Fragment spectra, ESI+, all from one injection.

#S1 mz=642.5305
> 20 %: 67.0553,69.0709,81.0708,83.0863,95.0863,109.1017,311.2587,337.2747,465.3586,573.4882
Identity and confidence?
Tentative composition C37H72NO7+. Observed at 458 s.
Peak assignments: 67.0553: C5H7+; 69.0709: C5H9+; 81.0708: C6H9+; 83.0863: C6H11+; 95.0863: C7H11+; 109.1017: C8H13+; 311.2587: C19H35O3+; 337.2747: C21H37O3+

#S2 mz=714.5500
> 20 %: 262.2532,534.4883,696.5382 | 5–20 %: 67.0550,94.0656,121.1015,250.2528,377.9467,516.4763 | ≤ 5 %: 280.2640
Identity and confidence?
Tentatively the lipid HexCer 34:2;O3 (C40H75NO9, [M+H]+). Observed at 446 s.
Peak assignments: 67.0550: C5H7+; 94.0656: C6H8N+; 250.2528: C17H32N+; 262.2532: C18H32N+; 280.2640: C18H34NO+; 534.4883: C34H64NO3+

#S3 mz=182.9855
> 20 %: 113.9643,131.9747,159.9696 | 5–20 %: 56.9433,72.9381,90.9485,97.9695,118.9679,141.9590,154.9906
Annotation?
Likely inorganic or metal-containing ion. Observed at 418 s.

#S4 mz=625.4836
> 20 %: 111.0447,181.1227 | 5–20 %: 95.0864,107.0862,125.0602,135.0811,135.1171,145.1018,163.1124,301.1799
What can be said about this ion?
Tentative composition C40H65O5+. This scan alone may not settle the call. Observed at 453 s.
Peak assignments: 95.0864: C7H11+; 107.0862: C8H11+; 111.0447: C6H7O2+; 125.0602: C7H9O2+; 135.0811: C9H11O+; 135.1171: C10H15+; 145.1018: C11H13+; 163.1124: C11H15O+; 181.1227: C11H17O2+; 301.1799: C19H25O3+

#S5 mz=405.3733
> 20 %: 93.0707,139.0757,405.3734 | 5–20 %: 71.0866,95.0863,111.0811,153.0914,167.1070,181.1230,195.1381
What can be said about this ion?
Tentative composition C27H49O2+. This scan alone may not settle the call. Observed at 459 s.
Peak assignments: 71.0866: C5H11+; 93.0707: C7H9+; 95.0863: C7H11+; 111.0811: C7H11O+; 139.0757: C8H11O2+; 153.0914: C9H13O2+; 167.1070: C10H15O2+; 181.1230: C11H17O2+; 195.1381: C12H19O2+; 405.3734: C27H49O2+ (precursor)

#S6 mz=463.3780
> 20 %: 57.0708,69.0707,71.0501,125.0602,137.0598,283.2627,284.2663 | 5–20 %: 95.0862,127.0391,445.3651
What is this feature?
Tentative composition C29H51O4+. Observed at 441 s.
Peak assignments: 57.0708: C4H9+; 69.0707: C5H9+; 71.0501: C4H7O+; 95.0862: C7H11+; 125.0602: C7H9O2+; 127.0391: C6H7O3+; 137.0598: C8H9O2+; 283.2627: C18H35O2+

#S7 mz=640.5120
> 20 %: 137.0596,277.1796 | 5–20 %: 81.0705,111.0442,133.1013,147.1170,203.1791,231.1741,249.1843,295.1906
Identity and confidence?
C37H70NO7+; most likely C37H66O7 as [M+NH4]+. No structure assigned. Observed at 443 s.
Peak assignments: 81.0705: C6H9+; 111.0442: C6H7O2+; 137.0596: C8H9O2+; 147.1170: C11H15+; 203.1791: C15H23+; 231.1741: C16H23O+; 277.1796: C17H25O3+; 295.1906: C17H27O4+
Chance of each structure for C37H66O7 [M+NH4]+: Bullatacin, CCCCCCCCCCC(O)C1CCC(C2CCC(C(O)CCCCCCCCCCC(O)CC3=CC(C)OC3=O)O2)O1: 0.12; Bullatacinone, CCCCCCCCCCC(O)C1CCC(C2CCC(C(O)CCCCCCCCCCC3CC(CC(C)=O)C(=O)O3)O2)O1: 0.06; CCCCCCCCCCC(O)C1CCC(C2CC(O)C(C(O)CCCCCCCCCCCCC3=CC(C)OC3=O)O2)O1: 0.04; CCCCCCCCCCCCC(O)C1CCC(C(O)CC(O)CCCCCCCCCC(=O)CCC2=CC(C)OC2=O)O1: 0.03; other: 0.75

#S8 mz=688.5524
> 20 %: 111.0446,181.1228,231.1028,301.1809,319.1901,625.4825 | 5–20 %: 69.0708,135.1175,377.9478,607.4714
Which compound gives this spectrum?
Candidate ion formulas, none certain: C42H74NO6+ (96% of fragment height). The first would be C42H70O6 as [M+NH4]+. Assuming C42H74NO6+: fragment formulas: 625.4825 C40H65O5+, 607.4714 C40H63O4+, 319.1901 C19H27O4+, 301.1809 C19H25O3+, 231.1028 C14H15O3+, 181.1228 C11H17O2+, 135.1175 C10H15+, 111.0446 C6H7O2+, 69.0708 C5H9+. Observed at 456 s.

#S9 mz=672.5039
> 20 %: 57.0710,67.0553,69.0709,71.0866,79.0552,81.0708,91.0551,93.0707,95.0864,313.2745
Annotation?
Tentative composition C37H70NO9+. Observed at 419 s.
Peak assignments: 57.0710: C4H9+; 67.0553: C5H7+; 69.0709: C5H9+; 71.0866: C5H11+; 79.0552: C6H7+; 81.0708: C6H9+; 91.0551: C7H7+; 93.0707: C7H9+; 95.0864: C7H11+; 313.2745: C19H37O3+

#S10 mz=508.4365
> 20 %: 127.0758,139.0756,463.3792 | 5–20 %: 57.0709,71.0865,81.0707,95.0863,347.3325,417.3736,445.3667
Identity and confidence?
Tentative composition C31H58NO4+. Observed at 429 s.
Peak assignments: 57.0709: C4H9+; 71.0865: C5H11+; 81.0707: C6H9+; 95.0863: C7H11+; 127.0758: C7H11O2+; 139.0756: C8H11O2+; 347.3325: C24H43O+; 417.3736: C28H49O2+ (C3H9NO2 lost); 463.3792: C29H51O4+ (C2H7N lost)

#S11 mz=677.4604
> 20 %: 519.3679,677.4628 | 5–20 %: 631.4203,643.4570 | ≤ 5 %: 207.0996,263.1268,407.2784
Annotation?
Candidate ion formulas, none certain: C37H66NaO9+ (84% of fragment height). Neutral losses: C2H6O to 631.4203. Observed at 414 s.

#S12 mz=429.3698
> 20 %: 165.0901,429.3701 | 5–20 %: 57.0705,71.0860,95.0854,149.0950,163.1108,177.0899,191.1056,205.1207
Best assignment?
Fragments with one fitting formula: 95.0854 C7H11+, 71.0860 C5H11+, 57.0705 C4H9+. Observed at 449 s.

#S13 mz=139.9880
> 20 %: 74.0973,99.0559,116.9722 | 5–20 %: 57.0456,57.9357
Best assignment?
Unknown. Observed at 417 s.

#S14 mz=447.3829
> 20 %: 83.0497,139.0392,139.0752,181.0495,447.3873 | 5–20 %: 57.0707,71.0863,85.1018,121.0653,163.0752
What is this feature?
C29H51O3+; most likely C29H50O3 as [M+H]+. No structure assigned. This scan alone may not settle the call. Observed at 443 s.
Peak assignments: 57.0707: C4H9+; 71.0863: C5H11+; 83.0497: C5H7O+; 85.1018: C6H13+; 121.0653: C8H9O+; 139.0392: C7H7O3+; 139.0752: C8H11O2+; 163.0752: C10H11O2+; 447.3873: C29H51O3+ (precursor)

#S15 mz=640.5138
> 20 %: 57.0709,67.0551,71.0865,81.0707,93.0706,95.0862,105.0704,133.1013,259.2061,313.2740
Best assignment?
C37H70NO7+; most likely C37H66O7 as [M+NH4]+. No structure assigned. Observed at 447 s.
Peak assignments: 57.0709: C4H9+; 67.0551: C5H7+; 71.0865: C5H11+; 81.0707: C6H9+; 93.0706: C7H9+; 95.0862: C7H11+; 105.0704: C8H9+; 259.2061: C18H27O+; 313.2740: C19H37O3+

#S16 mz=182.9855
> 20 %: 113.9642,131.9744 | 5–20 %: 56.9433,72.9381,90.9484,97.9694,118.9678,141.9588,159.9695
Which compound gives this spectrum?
Likely inorganic or metal-containing ion. Observed at 428 s.

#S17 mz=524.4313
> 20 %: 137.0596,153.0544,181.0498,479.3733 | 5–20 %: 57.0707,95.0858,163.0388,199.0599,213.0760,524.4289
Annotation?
Tentative composition C31H58NO5+. Observed at 441 s.
Peak assignments: 57.0707: C4H9+; 95.0858: C7H11+; 137.0596: C8H9O2+; 153.0544: C8H9O3+; 163.0388: C9H7O3+; 181.0498: C9H9O4+; 199.0599: C9H11O5+; 213.0760: C10H13O5+; 479.3733: C29H51O5+ (C2H7N lost); 524.4289: C31H58NO5+ (precursor)

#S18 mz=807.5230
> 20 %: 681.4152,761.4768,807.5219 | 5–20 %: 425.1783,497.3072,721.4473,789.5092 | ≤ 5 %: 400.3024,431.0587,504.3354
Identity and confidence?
Unassigned. Observed at 426 s.

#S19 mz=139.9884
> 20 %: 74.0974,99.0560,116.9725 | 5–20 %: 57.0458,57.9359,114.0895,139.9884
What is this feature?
No confident match or formula. Observed at 414 s.

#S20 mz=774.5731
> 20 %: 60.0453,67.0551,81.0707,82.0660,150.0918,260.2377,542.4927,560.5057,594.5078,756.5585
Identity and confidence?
Fragments with one fitting formula: 82.0660 C5H8N+, 81.0707 C6H9+, 67.0551 C5H7+, 60.0453 C2H6NO+. Observed at 431 s.

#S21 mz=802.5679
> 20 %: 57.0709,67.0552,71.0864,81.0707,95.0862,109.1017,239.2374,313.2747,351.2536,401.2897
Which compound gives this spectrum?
Fragments with one fitting formula: 109.1017 C8H13+, 95.0862 C7H11+, 81.0707 C6H9+, 71.0864 C5H11+, 67.0552 C5H7+, 57.0709 C4H9+. Observed at 421 s.

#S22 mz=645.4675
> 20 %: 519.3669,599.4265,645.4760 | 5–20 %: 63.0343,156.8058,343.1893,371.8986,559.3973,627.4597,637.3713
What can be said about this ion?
Tentative composition C37H66NaO7+. This scan alone may not settle the call. Observed at 447 s.
Peak assignments: 343.1893: C19H28NaO4+; 519.3669: C29H52NaO6+; 559.3973: C32H56NaO6+ (C5H10O lost); 627.4597: C37H64NaO6+ (H2O lost); 645.4760: C37H66NaO7+ (precursor)

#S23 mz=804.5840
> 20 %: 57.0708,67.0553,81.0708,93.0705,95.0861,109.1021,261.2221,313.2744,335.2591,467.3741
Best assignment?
Fragments with one fitting formula: 109.1021 C8H13+, 95.0861 C7H11+, 93.0705 C7H9+, 81.0708 C6H9+, 67.0553 C5H7+, 57.0708 C4H9+. Observed at 436 s.

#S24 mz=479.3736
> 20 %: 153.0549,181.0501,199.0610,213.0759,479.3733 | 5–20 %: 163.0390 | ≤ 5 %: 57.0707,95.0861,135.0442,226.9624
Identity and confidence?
Tentative composition C29H51O5+. Observed at 440 s.
Peak assignments: 57.0707: C4H9+; 95.0861: C7H11+; 135.0442: C8H7O2+; 153.0549: C8H9O3+; 163.0390: C9H7O3+; 181.0501: C9H9O4+; 199.0610: C9H11O5+; 213.0759: C10H13O5+; 479.3733: C29H51O5+ (precursor)
Chance of each structure for C29H50O5 [M+H]+: (2-hydroxy-4-nonyl-3-tridecoxyphenyl) hydrogen carbonate, CCCCCCCCCCCCCOc1c(CCCCCCCCC)ccc(OC(=O)O)c1O: 0.13; Homocastasterone, CCC(C(C)C)C(O)C(O)C(C)C1CCC2C3CC(=O)C4CC(O)C(O)CC4(C)C3CCC12C: 0.06; (4,5-diheptyl-2-hydroxy-3-octoxyphenyl) hydrogen carbonate, CCCCCCCCOc1c(O)c(OC(=O)O)cc(CCCCCCC)c1CCCCCCC: 0.04; other: 0.77

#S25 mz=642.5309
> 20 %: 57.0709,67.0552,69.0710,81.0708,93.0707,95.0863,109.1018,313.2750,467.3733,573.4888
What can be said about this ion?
Tentative composition C37H72NO7+. This ion alone may not settle the call. Observed at 456 s.
Peak assignments: 57.0709: C4H9+; 67.0552: C5H7+; 69.0710: C5H9+; 81.0708: C6H9+; 93.0707: C7H9+; 95.0863: C7H11+; 109.1018: C8H13+; 313.2750: C19H37O3+; 467.3733: C28H51O5+

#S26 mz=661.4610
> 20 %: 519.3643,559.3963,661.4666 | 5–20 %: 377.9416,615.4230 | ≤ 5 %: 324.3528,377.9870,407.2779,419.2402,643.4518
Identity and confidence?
Tentative composition C37H66NaO8+. This scan alone may not settle the call. Observed at 421 s.

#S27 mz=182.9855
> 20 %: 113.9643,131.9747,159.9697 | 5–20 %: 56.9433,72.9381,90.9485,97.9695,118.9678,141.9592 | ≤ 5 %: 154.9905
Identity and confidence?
Likely inorganic or metal-containing ion. Observed at 420 s.

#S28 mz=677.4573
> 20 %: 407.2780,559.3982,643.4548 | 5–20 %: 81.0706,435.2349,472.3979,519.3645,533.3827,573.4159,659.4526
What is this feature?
Candidate ion formulas, none certain: C34H65N2O11+ (85% of fragment height). Fragments with one fitting formula: 81.0706 C6H9+. Observed at 421 s.

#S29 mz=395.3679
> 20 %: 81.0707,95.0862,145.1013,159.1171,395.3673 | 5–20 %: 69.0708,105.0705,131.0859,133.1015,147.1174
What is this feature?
C29H47+; most likely C29H50O2 as [M+H-2H2O]+. No structure assigned. Observed at 430 s.
Peak assignments: 69.0708: C5H9+; 81.0707: C6H9+; 95.0862: C7H11+; 105.0705: C8H9+; 131.0859: C10H11+; 145.1013: C11H13+; 147.1174: C11H15+; 159.1171: C12H15+; 395.3673: C29H47+ (precursor)

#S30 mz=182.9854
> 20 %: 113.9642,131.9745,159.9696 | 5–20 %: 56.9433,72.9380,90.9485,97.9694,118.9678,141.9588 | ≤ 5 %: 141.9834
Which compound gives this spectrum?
Likely inorganic or metal-containing ion. Observed at 424 s.

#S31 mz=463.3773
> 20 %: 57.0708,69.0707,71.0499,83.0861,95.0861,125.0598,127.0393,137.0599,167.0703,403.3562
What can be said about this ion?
C29H51O4+; most likely C29H50O4 as [M+H]+. No structure assigned. Observed at 443 s.
Peak assignments: 57.0708: C4H9+; 69.0707: C5H9+; 71.0499: C4H7O+; 83.0861: C6H11+; 95.0861: C7H11+; 125.0598: C7H9O2+; 127.0393: C6H7O3+; 137.0599: C8H9O2+; 167.0703: C9H11O3+
Chance of each structure for C29H50O4 [M+H]+: Alpha-Tocospiro A, CC(=O)C1(O)C(C)=C(C)C(=O)C12CCC(C)(CCCC(C)CCCC(C)CCCC(C)C)O2: 0.25; CC(=O)C12OC(C)(CCCC(C)CCCC(C)CCCC(C)C)CCC1(O)C(=O)C(C)=C2C: 0.18; CC1=C(C)C(=O)C2(CCC(C)(O)CCCC(C)CCCC(C)CCCC(C)C)OC2(C)C1=O: 0.15; other: 0.42

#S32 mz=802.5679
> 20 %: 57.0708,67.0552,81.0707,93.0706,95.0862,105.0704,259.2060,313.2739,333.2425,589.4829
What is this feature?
Fragments with one fitting formula: 105.0704 C8H9+, 95.0862 C7H11+, 93.0706 C7H9+, 81.0707 C6H9+, 67.0552 C5H7+, 57.0708 C4H9+. Observed at 426 s.

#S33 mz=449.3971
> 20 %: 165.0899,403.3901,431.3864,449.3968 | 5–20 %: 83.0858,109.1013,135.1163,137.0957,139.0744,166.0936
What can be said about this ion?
Neutral losses: H2O to 431.3864. Fragments with one fitting formula: 109.1013 C8H13+, 83.0858 C6H11+. Observed at 449 s.

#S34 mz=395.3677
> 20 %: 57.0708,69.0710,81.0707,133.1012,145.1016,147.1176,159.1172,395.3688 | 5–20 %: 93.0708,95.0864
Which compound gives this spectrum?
C29H47+; most likely C29H50O2 as [M+H-2H2O]+. No structure assigned. Observed at 427 s.
Peak assignments: 57.0708: C4H9+; 69.0710: C5H9+; 81.0707: C6H9+; 93.0708: C7H9+; 95.0864: C7H11+; 145.1016: C11H13+; 147.1176: C11H15+; 159.1172: C12H15+; 395.3688: C29H47+ (precursor)

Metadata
Source: Jatropha mahafalensis
MS platform: Q Exactive
Study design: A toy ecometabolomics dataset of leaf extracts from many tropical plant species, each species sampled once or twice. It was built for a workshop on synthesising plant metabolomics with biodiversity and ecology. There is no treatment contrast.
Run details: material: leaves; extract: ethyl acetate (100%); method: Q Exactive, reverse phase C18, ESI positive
Study: sdiv ecometabolomics toydataset
Repository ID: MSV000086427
